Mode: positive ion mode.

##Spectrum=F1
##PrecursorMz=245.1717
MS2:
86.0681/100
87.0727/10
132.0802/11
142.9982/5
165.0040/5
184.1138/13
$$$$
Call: Unassigned. RT = 151 s

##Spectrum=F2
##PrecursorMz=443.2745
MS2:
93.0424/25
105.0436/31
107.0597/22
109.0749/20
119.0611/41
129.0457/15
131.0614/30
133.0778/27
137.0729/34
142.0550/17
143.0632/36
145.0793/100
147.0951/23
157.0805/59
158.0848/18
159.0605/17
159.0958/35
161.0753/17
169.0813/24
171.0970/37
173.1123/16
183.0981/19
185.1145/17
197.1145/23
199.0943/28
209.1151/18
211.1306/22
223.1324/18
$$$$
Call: Small ions: 107.0597 C6H7N2+. RT = 267 s

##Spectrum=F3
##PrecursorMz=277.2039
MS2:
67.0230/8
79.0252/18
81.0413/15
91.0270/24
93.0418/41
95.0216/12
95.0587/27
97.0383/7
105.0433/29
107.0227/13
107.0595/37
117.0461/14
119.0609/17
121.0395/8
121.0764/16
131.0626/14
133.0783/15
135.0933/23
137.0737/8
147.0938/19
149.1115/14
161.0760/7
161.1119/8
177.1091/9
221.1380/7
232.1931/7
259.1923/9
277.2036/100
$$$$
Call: Precursor loses H2O to 259.1923. Small ions: 121.0764 C7H9N2+. RT = 248 s

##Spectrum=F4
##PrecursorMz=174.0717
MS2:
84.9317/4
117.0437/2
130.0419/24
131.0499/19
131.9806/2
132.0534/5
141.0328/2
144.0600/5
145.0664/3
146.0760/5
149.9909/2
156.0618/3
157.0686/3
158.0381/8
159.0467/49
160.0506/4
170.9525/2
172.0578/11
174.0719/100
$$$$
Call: Precursor loses CO to 146.0760, CH2O to 144.0600. RT = 90 s

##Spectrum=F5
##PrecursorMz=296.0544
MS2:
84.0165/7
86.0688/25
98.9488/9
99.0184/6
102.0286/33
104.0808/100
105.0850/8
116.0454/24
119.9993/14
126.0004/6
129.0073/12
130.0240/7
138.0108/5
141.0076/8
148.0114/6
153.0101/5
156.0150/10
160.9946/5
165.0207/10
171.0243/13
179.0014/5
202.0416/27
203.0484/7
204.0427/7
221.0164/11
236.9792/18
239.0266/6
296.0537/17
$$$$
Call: Precursor loses C3H9N to 236.9792. Small ions: 99.0184 C3H3N2O2+. RT = 18 s

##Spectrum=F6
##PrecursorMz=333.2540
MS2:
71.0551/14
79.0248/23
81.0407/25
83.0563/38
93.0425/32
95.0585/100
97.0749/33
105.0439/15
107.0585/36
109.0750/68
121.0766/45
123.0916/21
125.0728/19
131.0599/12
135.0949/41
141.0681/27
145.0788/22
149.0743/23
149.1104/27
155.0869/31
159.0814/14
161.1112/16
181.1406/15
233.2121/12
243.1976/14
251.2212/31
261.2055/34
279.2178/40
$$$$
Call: Small ions: 131.0599 C8H7N2+, 123.0916 C7H11N2+, 105.0439 C6H5N2+. RT = 264 s

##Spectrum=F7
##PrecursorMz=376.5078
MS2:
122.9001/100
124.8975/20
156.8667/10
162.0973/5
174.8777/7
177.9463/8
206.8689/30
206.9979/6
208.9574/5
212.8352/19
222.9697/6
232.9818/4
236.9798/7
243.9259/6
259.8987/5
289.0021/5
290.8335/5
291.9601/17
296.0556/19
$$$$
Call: Likely inorganic or metal-containing ion. Estimated probability 0.65. RT = 15 s

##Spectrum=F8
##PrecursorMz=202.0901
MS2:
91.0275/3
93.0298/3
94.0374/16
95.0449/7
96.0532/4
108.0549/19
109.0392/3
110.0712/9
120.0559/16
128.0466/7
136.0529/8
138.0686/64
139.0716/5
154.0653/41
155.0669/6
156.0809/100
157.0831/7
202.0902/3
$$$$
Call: No annotation. RT = 22 s

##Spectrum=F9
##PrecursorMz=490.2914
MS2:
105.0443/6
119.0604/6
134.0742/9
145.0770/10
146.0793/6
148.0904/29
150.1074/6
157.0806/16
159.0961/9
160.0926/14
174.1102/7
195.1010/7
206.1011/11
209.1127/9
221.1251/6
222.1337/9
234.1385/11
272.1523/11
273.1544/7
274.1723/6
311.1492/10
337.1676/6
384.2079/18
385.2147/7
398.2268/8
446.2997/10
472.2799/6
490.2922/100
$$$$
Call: Precursor loses H2O to 472.2799, CO2 to 446.2997. Small ions: 119.0604 C7H7N2+, 105.0443 C6H5N2+. RT = 259 s

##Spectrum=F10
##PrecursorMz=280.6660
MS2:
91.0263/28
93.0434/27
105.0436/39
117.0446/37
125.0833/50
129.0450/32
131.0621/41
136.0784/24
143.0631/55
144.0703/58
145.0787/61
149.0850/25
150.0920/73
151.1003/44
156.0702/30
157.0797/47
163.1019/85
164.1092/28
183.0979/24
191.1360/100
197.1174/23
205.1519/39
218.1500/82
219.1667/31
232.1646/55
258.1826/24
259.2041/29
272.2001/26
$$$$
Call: No annotation. RT = 216 s

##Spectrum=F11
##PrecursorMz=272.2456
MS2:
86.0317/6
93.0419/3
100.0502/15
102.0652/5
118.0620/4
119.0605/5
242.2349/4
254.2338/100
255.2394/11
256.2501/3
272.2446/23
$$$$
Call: Candidate ion formulas, none certain: C13H30N5O+ (score 0.16, explains 63%). Precursor loses H2O to 254.2338. Small ions: 100.0502 C3H6N3O+. RT = 258 s

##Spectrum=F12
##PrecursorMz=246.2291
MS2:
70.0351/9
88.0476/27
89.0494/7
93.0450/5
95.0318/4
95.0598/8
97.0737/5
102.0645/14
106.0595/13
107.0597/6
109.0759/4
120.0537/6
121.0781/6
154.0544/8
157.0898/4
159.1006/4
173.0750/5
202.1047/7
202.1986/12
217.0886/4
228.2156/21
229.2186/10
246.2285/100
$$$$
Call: No confident match or formula. RT = 226 s

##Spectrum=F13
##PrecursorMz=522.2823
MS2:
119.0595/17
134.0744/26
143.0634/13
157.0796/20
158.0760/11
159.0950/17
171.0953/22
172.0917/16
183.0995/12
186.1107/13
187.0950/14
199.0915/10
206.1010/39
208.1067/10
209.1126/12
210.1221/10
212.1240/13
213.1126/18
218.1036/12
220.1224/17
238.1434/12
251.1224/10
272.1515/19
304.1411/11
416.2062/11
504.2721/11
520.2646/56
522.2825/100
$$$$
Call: Precursor loses H2O to 504.2721. Small ions: 119.0595 C7H7N2+. RT = 230 s

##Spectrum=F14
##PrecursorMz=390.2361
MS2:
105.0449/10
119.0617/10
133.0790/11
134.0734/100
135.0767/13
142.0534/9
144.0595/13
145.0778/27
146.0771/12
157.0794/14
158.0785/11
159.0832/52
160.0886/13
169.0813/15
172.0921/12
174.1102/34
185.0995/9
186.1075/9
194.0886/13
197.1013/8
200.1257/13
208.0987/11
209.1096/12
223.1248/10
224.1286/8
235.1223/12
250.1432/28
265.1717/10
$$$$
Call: Small ions: 105.0449 C6H5N2+. RT = 285 s

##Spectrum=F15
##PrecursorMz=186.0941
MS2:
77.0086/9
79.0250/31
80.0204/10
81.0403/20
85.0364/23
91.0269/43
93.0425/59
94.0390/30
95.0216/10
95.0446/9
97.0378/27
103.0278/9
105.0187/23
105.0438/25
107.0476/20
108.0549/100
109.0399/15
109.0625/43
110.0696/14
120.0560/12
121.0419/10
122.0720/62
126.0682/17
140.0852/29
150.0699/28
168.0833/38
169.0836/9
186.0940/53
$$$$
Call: Precursor loses H2O to 168.0833. RT = 23 s

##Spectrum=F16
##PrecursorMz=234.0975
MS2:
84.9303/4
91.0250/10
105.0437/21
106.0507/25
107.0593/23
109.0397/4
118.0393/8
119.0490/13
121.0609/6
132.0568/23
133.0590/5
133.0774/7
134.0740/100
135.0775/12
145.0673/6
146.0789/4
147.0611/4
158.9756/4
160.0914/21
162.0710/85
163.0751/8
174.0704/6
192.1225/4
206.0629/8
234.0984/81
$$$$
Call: Small ions: 118.0393 C6H4N3+, 106.0507 C3H8NO3+. RT = 208 s

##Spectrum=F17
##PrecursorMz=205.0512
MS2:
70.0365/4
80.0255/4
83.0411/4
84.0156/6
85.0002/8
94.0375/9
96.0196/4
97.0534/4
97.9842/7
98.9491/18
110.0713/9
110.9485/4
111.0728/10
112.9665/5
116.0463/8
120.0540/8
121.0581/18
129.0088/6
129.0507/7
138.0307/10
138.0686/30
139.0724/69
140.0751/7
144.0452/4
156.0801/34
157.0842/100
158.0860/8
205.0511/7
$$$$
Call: Small ions: 156.0801 C11H10N+. RT = 20 s

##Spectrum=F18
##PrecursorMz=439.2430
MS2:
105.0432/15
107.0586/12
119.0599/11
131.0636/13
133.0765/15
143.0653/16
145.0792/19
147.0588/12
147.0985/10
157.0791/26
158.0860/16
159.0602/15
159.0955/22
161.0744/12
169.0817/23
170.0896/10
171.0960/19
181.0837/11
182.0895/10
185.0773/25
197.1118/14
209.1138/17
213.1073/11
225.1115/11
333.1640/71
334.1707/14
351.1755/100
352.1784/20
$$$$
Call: Small ions: 133.0765 C8H9N2+, 119.0599 C7H7N2+. RT = 246 s

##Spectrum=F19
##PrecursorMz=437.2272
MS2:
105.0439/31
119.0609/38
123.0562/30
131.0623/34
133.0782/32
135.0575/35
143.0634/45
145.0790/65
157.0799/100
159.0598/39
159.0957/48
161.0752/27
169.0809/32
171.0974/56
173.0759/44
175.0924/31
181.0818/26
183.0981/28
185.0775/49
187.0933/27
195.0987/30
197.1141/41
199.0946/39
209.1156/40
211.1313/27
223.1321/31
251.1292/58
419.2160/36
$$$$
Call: Precursor loses H2O to 419.2160. Small ions: 105.0439 C6H5N2+. RT = 276 s

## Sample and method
Species: Clavulinopsis laeticolor
Instrument: impact HD
Setting: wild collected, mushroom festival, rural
Extract: methanol
Material: mushroom fruiting body tissue
Data set: Mount Pisgah Mushrooms 2019 Samples
Repository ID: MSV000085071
